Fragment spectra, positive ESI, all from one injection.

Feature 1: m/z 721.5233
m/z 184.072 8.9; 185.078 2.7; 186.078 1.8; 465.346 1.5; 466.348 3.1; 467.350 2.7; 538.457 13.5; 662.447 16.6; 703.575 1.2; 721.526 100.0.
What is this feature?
Ion formula C39H75N2NaO6P+; adduct and structure open. Observed at 292 s.

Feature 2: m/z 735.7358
m/z 88.115 4.4; 184.076 19.7; 250.253 5.6 = C17H32N+; 264.268 19.0 = C18H34N+; 282.274 6.6; 576.501 5.5; 600.604 6.6; 618.616 100.0 = C41H80NO2+; 636.627 38.9 = C41H82NO3+ loss of C6H13N; 735.726 58.5.
Best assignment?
A weak lead: Cer 47:2;O2, C47H91NO3, [M+NH4]+. Observed at 524 s.

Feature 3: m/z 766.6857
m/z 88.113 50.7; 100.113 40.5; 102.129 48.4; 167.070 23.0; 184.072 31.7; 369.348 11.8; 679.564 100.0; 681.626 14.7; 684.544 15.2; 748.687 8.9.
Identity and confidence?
By mass alone: 102.129 C6H16N+, 100.113 C6H14N+, 88.113 C5H14N+. Observed at 548 s.

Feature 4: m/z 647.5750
m/z 279.231 4.4 = C18H31O2+; 359.296 2.2 = C24H39O2+; 367.336 2.5 = C27H43+; 369.352 11.6 = C27H45+; 371.293 1.4 = C25H39O2+; 385.309 0.8 = C26H41O2+; 439.356 0.8 = C30H47O2+; 503.454 2.8; 535.467 0.8; 647.573 100.0 = C45H75O2+ precursor.
Identity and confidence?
A weak lead: CE 18:3, C45H74O2, [M+H]+. Observed at 561 s.

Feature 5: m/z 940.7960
m/z 285.221 5.6 = C20H29O+; 577.518 8.5 = C37H69O4+; 603.532 40.6 = C39H71O4+; 621.485 6.1; 623.498 15.2; 625.516 3.6 = C41H69O4+; 905.758 78.7 = C59H101O6+ loss of H2O + NH3; 922.764 3.5; 923.754 8.9; 940.782 100.0.
Best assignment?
Ion formula probably C59H106NO7+. Observed at 566 s.

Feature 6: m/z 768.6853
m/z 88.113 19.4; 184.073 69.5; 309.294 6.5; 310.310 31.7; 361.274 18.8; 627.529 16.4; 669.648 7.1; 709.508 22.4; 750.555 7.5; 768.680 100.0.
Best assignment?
By mass alone: 88.113 C5H14N+. Observed at 514 s.

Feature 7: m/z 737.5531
m/z 184.072 2.1; 548.474 2.3; 554.487 13.6; 596.471 3.4; 678.481 19.6 = C37H70NNaO6P+ loss of C3H9N; 725.549 1.0; 730.542 2.3; 735.185 0.9; 737.553 100.0 = C40H79N2NaO6P+ precursor.
Best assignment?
C40H79N2NaO6P+; most likely C40H79N2O6P as [M+Na]+. No structure assigned. Observed at 338 s.

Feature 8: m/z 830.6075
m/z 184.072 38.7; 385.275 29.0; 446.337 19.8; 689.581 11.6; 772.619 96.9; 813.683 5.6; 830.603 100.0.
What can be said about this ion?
Ion formula C49H85NO7P+; adduct and structure open. Observed at 466 s.

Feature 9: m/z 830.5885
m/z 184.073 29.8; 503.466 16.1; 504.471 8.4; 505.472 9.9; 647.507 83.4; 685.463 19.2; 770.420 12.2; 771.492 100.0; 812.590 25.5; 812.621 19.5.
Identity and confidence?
Ion formula probably C45H85NO10P+. Observed at 290 s.

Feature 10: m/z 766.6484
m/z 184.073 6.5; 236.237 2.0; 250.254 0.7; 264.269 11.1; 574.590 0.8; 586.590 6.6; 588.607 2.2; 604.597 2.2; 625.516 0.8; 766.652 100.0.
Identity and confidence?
Losses from the precursor: C6H10O5 to 604.597, C6H12O6 to 586.590. Observed at 473 s.

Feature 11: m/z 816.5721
m/z 184.073 14.9 = C5H15NO4P+; 575.501 0.7 = C37H67O4+; 758.572 2.2 = C42H81NO8P+ loss of C2H2O2; 780.545 0.7; 782.568 5.5; 798.562 12.0 = C44H81NO9P+ loss of H2O; 799.578 0.6; 813.961 0.7; 816.573 100.0 = C44H83NO10P+ precursor.
What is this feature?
Ion formula probably C44H83NO10P+. This ion alone may not settle the call. Observed at 276 s.

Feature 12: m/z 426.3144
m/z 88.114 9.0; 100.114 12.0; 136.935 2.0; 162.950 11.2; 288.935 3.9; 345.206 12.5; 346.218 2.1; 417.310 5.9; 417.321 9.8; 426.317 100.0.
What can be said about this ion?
No confident match or formula. Observed at 495 s.

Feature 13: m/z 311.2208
m/z 221.122 8.7; 293.211 100.0 = C18H29O3+ loss of H2O; 294.182 7.0; 294.202 11.9.
What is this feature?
A weak lead: FA 18:3;O2, C18H30O4, [M+H]+. Observed at 528 s.

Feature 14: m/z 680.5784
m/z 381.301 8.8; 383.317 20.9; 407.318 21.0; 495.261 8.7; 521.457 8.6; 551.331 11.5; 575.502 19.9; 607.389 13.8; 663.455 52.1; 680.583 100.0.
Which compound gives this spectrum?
Ion formula C41H78NO6+; adduct and structure open. Observed at 513 s.

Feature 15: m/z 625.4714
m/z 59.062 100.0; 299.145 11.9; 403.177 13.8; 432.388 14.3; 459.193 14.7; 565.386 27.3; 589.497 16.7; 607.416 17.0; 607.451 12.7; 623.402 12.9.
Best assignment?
Losses from the precursor: HCl to 589.497. Observed at 275 s.

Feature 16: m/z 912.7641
m/z 88.113 5.7; 599.504 3.6 = C39H67O4+; 601.517 87.3 = C39H69O4+; 603.532 41.6 = C39H71O4+; 613.476 6.5; 625.520 3.6 = C41H69O4+; 895.734 24.9; 912.766 100.0 = C57H102NO7+ precursor.
Best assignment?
Ion formula probably C57H102NO7+. Observed at 588 s.

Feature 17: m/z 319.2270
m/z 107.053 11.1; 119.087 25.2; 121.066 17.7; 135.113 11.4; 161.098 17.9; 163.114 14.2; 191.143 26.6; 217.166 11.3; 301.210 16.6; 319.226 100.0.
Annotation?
Not annotated. Observed at 564 s.

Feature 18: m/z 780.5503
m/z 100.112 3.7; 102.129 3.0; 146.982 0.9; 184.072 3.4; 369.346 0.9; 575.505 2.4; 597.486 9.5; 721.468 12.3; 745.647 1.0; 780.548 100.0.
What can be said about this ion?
By mass alone: 102.129 C6H16N+, 100.112 C6H14N+. Observed at 525 s.

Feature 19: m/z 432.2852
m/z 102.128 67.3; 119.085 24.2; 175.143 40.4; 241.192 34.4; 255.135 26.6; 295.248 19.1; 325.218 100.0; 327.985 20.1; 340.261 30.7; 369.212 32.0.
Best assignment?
By mass alone: 119.085 C9H11+, 102.128 C6H16N+. Observed at 252 s.

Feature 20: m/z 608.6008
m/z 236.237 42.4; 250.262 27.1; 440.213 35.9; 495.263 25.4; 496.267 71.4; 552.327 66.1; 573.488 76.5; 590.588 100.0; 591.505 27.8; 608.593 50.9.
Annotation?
A weak lead: Cer 39:1;O2, C39H77NO3, [M+H]+. Observed at 457 s.

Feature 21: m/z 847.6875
m/z 184.072 14.9 = C5H15NO4P+; 760.581 100.0 = C42H83NO8P+ loss of C5H13N.
What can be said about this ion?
Probably PC 39:1, C47H92NO8P, as [M+NH4]+. Observed at 408 s.

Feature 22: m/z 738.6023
m/z 369.351 90.8 = C27H45+; 738.608 100.0 = C47H80NO5+ precursor.
What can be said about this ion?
[M+NH4]+ of C47H76O5; a weak lead is CCCCCC(O)C=CC1C(O)CC(=O)C1CC=CCCCC(=O)OC1CCC2(C)C(=CCC3C2CCC2(C)C(C(C)CCCC(C)C)CCC32)C1 or something close to it. Observed at 510 s.
Possible structures for C47H76O5 [M+NH4]+ (probability): CCCCCC(O)C=CC1C(O)CC(=O)C1CC=CCCCC(=O)OC1CCC2(C)C(=CCC3C2CCC2(C)C(C(C)CCCC(C)C)CCC32)C1 (0.30); something else (0.70)

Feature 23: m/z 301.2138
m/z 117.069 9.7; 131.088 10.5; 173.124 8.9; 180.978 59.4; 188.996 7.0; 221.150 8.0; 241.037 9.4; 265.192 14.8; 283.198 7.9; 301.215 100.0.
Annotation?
By mass alone: 117.069 C9H9+. Observed at 539 s.

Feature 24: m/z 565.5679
m/z 281.298 7.6; 282.281 23.7 = C18H36NO+; 299.302 6.6; 309.315 2.9 = C21H41O+; 309.330 3.2; 310.313 28.6 = C20H40NO+; 327.339 8.4 = C20H43N2O+; 547.554 2.8 = C36H71N2O+ loss of H2O; 548.372 2.5; 565.563 100.0 = C36H73N2O2+ precursor.
Annotation?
[M+H]+ of C36H72N2O2; probably N-[2-(hexadecanoylamino)ethyl]octadecanamide, CCCCCCCCCCCCCCCCCC(=O)NCCNC(=O)CCCCCCCCCCCCCCC or a near isomer. Observed at 462 s.
Possible structures for C36H72N2O2 [M+H]+ (probability): N-[2-(hexadecanoylamino)ethyl]octadecanamide, CCCCCCCCCCCCCCCCCC(=O)NCCNC(=O)CCCCCCCCCCCCCCC (0.72); something else (0.28)

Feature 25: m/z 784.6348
m/z 86.098 4.9; 125.000 12.4 = C2H6O4P+; 184.072 100.0; 184.858 7.4; 184.968 4.4; 185.066 9.9; 185.168 5.5; 522.353 7.4; 782.080 21.2.
What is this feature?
Ion formula probably C44H87N3O6P+. This ion alone may not settle the call. Observed at 384 s.

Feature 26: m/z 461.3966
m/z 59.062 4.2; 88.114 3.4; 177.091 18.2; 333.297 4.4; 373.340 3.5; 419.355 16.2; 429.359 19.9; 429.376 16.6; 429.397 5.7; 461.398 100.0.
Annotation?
Not annotated. Observed at 304 s.

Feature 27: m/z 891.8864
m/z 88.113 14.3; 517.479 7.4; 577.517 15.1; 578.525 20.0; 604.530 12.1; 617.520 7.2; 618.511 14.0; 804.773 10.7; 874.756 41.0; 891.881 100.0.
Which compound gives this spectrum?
By mass alone: 88.113 C5H14N+. Observed at 588 s.

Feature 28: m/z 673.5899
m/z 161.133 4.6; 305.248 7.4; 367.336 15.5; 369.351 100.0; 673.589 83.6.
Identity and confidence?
Formula candidates: C47H77O2+ (81% of fragment height). If right, neutral C47H76O2, [M+H]+. Assuming C47H77O2+: fragment formulas: 369.351 C27H45+, 367.336 C27H43+, 305.248 C20H33O2+, 161.133 C12H17+. Observed at 564 s.

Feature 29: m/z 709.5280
m/z 526.458 19.9 = C33H61NNaO2+; 650.450 30.1 = C35H66NNaO6P+ loss of C3H9N; 709.523 100.0 = C38H75N2NaO6P+ precursor.
Identity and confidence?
A weak lead: SM 33:2;O2, C38H75N2O6P, [M+Na]+. This ion alone may not settle the call. Observed at 299 s.

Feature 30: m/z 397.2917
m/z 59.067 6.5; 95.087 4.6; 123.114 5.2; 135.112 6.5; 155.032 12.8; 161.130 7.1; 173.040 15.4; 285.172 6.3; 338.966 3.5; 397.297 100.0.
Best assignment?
Unassigned. Observed at 283 s.

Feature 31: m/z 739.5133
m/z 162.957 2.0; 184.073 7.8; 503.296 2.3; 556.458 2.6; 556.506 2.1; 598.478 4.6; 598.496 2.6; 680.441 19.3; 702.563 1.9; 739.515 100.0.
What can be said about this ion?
Losses from the precursor: C3H9N to 680.441, C2H8NO4P to 598.496. Observed at 328 s.

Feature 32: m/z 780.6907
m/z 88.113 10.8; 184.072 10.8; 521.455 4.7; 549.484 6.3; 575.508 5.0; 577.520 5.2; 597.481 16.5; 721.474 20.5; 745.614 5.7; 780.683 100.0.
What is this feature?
By mass alone: 88.113 C5H14N+. Observed at 545 s.

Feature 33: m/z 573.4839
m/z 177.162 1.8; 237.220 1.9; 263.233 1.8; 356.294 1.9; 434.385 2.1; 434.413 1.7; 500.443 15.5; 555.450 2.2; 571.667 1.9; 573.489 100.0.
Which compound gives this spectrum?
No confident match or formula. Observed at 429 s.

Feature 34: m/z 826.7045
m/z 184.073 100.0 = C5H15NO4P+; 264.269 11.1 = C18H34N+; 628.636 7.3 = C43H82NO+; 646.645 21.7; 654.616 9.3; 767.585 8.4; 778.604 12.1; 808.702 55.5; 815.695 57.4; 816.704 7.1.
Best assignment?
Ion formula probably C49H97NO6P+. This ion alone may not settle the call. Observed at 515 s.

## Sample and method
Run type: pooled QC
Dataset: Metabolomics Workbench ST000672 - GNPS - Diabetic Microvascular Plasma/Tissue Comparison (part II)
